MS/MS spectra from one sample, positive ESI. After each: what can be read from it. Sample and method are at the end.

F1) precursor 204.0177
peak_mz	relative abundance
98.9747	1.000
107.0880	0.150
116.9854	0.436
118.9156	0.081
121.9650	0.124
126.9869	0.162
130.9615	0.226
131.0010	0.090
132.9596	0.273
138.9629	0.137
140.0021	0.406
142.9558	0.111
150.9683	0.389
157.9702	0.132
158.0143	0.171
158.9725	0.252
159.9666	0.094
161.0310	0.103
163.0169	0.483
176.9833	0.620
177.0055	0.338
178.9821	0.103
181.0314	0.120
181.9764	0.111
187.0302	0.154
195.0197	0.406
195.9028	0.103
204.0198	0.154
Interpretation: Precursor loses HCN to 177.0055, CH2O2 + H2O to 140.0021. Formula: undetermined. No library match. Observed at 22 s.

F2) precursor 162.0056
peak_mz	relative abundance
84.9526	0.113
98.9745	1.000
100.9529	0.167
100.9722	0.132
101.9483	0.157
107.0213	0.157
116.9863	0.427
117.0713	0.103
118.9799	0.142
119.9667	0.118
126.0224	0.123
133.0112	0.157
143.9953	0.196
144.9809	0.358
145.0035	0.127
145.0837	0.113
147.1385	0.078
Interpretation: Precursor loses H2O to 143.9953. Formula: undetermined. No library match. Observed at 26 s.

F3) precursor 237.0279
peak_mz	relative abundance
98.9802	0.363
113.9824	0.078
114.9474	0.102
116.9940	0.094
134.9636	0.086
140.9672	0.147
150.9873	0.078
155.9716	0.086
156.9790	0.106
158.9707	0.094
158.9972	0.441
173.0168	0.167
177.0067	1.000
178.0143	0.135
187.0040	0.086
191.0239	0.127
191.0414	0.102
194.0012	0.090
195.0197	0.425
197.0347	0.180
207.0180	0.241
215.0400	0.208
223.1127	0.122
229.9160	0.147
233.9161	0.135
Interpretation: Precursor loses CH2O to 207.0180, C2H4O2 to 177.0067. Formula: undetermined. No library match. Observed at 21 s.

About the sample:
Instrument: maXis
Sample: run type: blank
Project: CalTech murine model autism study
